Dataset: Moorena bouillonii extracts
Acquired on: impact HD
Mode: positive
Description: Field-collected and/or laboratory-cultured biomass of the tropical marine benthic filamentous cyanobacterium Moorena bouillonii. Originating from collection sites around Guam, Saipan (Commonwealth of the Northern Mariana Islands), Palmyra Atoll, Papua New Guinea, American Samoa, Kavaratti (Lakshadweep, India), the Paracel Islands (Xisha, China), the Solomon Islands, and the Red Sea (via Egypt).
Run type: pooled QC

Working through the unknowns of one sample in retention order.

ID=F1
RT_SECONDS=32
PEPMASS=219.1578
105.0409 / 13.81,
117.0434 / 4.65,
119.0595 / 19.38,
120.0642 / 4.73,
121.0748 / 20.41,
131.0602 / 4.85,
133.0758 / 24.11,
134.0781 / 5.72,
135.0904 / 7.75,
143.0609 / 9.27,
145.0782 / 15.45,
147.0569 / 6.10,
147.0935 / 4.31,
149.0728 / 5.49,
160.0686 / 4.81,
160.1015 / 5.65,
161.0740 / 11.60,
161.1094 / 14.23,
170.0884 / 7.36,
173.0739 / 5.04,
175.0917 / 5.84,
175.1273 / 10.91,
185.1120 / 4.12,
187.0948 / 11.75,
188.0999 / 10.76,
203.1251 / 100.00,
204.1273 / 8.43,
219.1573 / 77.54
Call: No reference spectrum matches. No confident formula.

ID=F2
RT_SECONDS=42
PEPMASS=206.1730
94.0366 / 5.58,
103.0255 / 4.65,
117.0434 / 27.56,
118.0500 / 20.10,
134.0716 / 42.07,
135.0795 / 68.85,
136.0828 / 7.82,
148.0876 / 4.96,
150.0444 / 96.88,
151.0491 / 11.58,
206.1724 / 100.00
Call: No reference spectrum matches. No confident formula.

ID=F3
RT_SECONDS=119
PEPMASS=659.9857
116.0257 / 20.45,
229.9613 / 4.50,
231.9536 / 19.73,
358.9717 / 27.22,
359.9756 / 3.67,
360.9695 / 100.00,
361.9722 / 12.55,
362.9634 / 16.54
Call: Reads as inorganic or metal-containing ion.

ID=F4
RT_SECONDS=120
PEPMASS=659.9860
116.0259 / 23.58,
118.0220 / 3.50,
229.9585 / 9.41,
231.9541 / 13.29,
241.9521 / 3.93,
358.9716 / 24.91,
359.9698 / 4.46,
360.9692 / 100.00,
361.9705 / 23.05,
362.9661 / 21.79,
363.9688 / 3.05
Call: Reads as inorganic or metal-containing ion.

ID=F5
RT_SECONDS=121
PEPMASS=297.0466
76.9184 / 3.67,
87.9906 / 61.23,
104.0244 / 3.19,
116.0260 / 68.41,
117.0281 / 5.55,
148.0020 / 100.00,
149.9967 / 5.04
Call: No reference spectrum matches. Tentative formulas, best first: C10H9N4O7+ (68% of fragment height).

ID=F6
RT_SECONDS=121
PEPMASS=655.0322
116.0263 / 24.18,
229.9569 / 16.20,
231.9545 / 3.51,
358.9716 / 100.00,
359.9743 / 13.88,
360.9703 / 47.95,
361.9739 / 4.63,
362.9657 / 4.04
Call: Reads as inorganic or metal-containing ion.

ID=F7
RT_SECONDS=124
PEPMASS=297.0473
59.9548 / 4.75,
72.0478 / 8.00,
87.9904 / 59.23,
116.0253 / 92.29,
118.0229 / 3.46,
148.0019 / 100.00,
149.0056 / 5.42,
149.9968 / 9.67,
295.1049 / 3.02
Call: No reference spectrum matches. Tentative formulas, best first: C10H9N4O7+ (59% of fragment height).

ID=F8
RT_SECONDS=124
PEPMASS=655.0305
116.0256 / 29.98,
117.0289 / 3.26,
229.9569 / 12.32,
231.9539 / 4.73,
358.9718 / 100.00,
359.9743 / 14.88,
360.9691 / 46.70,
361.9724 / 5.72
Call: Reads as inorganic or metal-containing ion.
